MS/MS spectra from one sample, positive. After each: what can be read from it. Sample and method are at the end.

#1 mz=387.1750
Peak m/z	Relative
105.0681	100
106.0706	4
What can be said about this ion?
[M+H]+ of C22H26O6; best candidate, uncertain: Cc1ccc(C2OC3COC(c4ccc(C)cc4)OC3C(C(O)CO)O2)cc1. RT = 337 s CE 29.
Candidates for C22H26O6 [M+H]+, with the chance of each: Cc1ccc(C2OC3COC(c4ccc(C)cc4)OC3C(C(O)CO)O2)cc1: 51%; Cc1ccc(C2OCC(C3OC(c4ccc(C)cc4)OC3C(O)CO)O2)cc1: 5%; Cc1ccc(C2OCC(C(O)C(O)C3COC(c4ccc(C)cc4)O3)O2)cc1: 4%; something else: 40%

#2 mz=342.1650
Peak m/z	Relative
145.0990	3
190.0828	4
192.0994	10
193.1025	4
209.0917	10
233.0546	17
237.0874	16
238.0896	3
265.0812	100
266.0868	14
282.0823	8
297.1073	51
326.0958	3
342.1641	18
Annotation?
Mass differences fit C2H7N to 297.1073. Best ion formula, uncertain: C15H29KNO5+. This ion alone may not settle the call. RT = 319 s CE 25.

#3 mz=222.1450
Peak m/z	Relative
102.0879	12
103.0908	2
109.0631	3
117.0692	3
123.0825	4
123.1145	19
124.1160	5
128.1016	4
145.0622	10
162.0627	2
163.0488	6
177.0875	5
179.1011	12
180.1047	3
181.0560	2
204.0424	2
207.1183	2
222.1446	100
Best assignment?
Mass differences fit C2H7N to 177.0875. No formula scored well. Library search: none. RT = 320 s CE 15.

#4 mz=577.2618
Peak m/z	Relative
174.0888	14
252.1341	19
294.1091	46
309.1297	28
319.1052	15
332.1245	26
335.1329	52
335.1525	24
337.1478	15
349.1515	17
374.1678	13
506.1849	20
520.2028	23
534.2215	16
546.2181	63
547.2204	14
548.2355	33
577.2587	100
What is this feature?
Mass differences fit CH5N to 546.2181. No formula scored well. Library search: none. RT = 348 s CE 44.

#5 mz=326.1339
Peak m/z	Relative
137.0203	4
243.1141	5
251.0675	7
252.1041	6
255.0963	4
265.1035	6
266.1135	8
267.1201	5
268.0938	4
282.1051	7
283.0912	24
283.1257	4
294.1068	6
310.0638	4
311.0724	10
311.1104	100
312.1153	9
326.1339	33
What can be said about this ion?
No formula scored well. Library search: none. RT = 311 s CE 24.

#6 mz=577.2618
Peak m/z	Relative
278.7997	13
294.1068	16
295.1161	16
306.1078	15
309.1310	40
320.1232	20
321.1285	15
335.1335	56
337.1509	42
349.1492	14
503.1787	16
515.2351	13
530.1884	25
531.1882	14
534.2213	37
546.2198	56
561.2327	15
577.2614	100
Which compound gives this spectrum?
Mass differences fit CH5N to 546.2198. No formula scored well. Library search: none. RT = 337 s CE 44.

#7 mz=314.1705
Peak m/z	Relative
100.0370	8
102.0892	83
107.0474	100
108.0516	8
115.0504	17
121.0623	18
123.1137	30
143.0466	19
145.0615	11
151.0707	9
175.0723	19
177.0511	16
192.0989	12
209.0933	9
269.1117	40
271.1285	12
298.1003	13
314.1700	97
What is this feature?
Mass differences fit C2H7N to 269.1117. Ion formula C14H29KNO4+; adduct and structure open. This ion alone may not settle the call. RT = 315 s CE 23.

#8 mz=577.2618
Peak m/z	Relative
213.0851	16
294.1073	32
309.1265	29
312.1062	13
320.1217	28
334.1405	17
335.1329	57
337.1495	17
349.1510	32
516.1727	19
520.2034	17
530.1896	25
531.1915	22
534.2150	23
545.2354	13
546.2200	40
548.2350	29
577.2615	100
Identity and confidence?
Mass differences fit CH5N to 546.2200, CH4O to 545.2354. No formula scored well. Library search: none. RT = 319 s CE 44.

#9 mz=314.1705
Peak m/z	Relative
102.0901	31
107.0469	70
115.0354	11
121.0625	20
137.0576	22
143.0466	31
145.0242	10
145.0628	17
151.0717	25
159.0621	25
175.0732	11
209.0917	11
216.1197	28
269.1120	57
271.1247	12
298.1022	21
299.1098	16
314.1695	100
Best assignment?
Mass differences fit C2H7N to 269.1120. Ion formula C14H29KNO4+; adduct and structure open. This ion alone may not settle the call. RT = 337 s CE 23.

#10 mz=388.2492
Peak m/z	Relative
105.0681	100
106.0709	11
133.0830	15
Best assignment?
Best ion formula, uncertain: C16H38NO9+. This ion alone may not settle the call. RT = 350 s CE 28.6.

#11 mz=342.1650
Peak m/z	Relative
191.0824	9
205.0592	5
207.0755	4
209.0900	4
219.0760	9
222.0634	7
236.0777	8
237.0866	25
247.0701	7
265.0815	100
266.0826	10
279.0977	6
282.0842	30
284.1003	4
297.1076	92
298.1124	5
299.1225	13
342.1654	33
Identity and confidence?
Mass differences fit C2H7N to 297.1076. Best ion formula, uncertain: C15H29KNO5+. This ion alone may not settle the call. RT = 327 s CE 25.

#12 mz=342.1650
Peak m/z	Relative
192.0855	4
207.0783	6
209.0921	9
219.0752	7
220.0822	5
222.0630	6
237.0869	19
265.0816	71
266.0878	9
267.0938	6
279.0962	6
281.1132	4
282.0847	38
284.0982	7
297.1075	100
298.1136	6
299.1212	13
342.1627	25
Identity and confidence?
Mass differences fit C2H7N to 297.1075. Candidate ion formulas, none certain: C13H29NO7P+ 0.53. If right, neutral C13H28NO7P, [M+H]+. Assuming C13H29NO7P+: fragment formulas: 299.1212 C11H24O7P+, 297.1075 C11H22O7P+, 265.0816 C10H18O6P+, 237.0869 C9H18O5P+. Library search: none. RT = 357 s CE 25.

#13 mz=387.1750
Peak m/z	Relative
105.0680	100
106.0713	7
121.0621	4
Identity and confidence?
[M+H]+ of C22H26O6; best candidate, uncertain: Cc1ccc(C2OC3COC(c4ccc(C)cc4)OC3C(C(O)CO)O2)cc1. This scan alone may not settle the call. RT = 328 s CE 29.
Candidates for C22H26O6 [M+H]+, with the chance of each: Cc1ccc(C2OC3COC(c4ccc(C)cc4)OC3C(C(O)CO)O2)cc1: 51%; Cc1ccc(C2OCC(C(O)C(O)C3COC(c4ccc(C)cc4)O3)O2)cc1: 3%; something else: 46%

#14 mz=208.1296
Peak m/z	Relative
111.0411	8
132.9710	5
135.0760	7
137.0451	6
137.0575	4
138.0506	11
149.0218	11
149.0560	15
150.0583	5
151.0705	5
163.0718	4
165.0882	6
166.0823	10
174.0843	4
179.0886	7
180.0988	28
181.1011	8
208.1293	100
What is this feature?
Mass differences fit C2H4 to 180.0988, C3H6 to 166.0823, C2H7N to 163.0718, C3H9N to 149.0560. No formula scored well. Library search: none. RT = 316 s CE 14.

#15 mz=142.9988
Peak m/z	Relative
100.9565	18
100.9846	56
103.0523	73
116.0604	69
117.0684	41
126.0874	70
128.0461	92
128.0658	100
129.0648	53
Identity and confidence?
No formula scored well. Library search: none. RT = 316 s CE 9.

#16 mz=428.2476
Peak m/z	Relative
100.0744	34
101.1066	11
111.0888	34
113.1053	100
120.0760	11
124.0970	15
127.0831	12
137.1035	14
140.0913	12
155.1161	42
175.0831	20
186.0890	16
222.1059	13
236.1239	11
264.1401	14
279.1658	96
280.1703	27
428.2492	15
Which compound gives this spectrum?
Low-mass fragments fit 140.0913 C5H10N5+, 101.1066 C5H13N2+. No formula scored well. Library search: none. RT = 344 s CE 31.8.

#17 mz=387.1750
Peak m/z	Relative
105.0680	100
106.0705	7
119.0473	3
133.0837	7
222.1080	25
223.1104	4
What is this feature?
Best ion formula, uncertain: C22H27O6+. This scan alone may not settle the call. Some main peaks are unassigned, so the spectrum may be mixed. RT = 357 s CE 29.

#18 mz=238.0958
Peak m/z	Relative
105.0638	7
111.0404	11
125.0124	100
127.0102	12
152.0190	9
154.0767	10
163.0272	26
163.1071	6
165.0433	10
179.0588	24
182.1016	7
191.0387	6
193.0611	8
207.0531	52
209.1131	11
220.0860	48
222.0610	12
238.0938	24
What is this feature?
Mass differences fit H2O to 220.0860, CH5N to 207.0531. No formula scored well. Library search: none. RT = 354 s CE 17.

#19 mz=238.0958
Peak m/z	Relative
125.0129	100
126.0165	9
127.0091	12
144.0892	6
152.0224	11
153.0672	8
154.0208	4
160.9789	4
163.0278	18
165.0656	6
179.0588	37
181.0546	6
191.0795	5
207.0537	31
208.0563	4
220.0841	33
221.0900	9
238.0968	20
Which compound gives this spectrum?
Mass differences fit H2O to 220.0841, CH5N to 207.0537. No formula scored well. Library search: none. RT = 343 s CE 17.

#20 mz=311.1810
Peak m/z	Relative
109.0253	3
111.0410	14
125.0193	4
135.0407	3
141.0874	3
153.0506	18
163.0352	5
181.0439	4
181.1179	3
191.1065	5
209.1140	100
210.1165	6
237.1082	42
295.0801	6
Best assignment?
Best ion formula, uncertain: C17H27O5+. This spectrum alone may not be enough to confirm it. Some main peaks are unassigned, so the spectrum may be mixed. RT = 351 s CE 22.

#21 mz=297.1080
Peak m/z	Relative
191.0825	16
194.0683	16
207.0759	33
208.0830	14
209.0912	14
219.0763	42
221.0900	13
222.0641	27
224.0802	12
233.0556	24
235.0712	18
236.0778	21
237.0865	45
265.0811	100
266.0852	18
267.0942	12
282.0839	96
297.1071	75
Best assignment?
Mass differences fit CH4O to 265.0811, C2H4O2 to 237.0865. Candidate ion formulas, none certain: C11H22O7P+ 0.78. If right, neutral C11H21O7P, [M+H]+. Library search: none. RT = 340 s CE 21.3.

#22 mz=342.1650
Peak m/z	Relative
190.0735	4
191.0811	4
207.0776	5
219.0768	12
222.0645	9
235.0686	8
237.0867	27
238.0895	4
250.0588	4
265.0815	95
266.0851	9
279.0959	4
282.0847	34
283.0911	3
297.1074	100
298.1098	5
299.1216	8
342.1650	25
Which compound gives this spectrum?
Mass differences fit C2H7N to 297.1074. Candidate ion formulas, none certain: C13H29NO7P+ 0.72. Assuming C13H29NO7P+: fragment formulas: 299.1216 C11H24O7P+, 297.1074 C11H22O7P+, 265.0815 C10H18O6P+, 237.0867 C9H18O5P+, 207.0776 C8H16O4P+. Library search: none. RT = 347 s CE 25.

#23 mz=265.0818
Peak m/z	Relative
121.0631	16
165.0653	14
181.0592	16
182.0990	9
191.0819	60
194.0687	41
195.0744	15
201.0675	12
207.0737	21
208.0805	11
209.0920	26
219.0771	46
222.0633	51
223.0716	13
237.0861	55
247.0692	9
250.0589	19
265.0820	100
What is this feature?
Mass differences fit CO to 237.0861, C2H2O to 223.0716, CH2O2 to 219.0771, C2H2O3 to 191.0819. Candidate ion formulas, none certain: C10H18O6P+ 0.79; C15H14NaO3+ 0.15. If right, neutral C10H17O6P, [M+H]+. Assuming C10H18O6P+: peaks explained: 237.0861 C9H18O5P+, 219.0771 C9H16O4P+, 191.0819 C8H16O3P+. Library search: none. RT = 344 s CE 19.

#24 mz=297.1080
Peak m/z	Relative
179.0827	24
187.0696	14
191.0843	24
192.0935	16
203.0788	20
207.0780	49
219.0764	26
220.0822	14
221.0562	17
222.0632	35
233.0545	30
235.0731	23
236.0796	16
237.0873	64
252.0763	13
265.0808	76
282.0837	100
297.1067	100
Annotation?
Mass differences fit CH4O to 265.0808, C2H4O2 to 237.0873. Ion C16H18NaO4+, likely [M+Na]+ of C16H18O4; structure open. This ion alone may not settle the call. RT = 351 s CE 21.3.

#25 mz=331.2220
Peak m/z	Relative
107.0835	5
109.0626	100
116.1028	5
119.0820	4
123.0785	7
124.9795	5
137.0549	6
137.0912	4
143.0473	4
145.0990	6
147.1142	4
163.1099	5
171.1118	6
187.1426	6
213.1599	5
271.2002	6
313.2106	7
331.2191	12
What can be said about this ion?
No formula scored well. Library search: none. RT = 360 s CE 24.

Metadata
Organism: Homo sapiens
Instrument: Agilent 6550 QTOF
Clinical group: unexplained infertility
Method: RPLC positive mode
Material: follicular fluid
Run details: fertility status: UI; sample source: Follicular fluid
Data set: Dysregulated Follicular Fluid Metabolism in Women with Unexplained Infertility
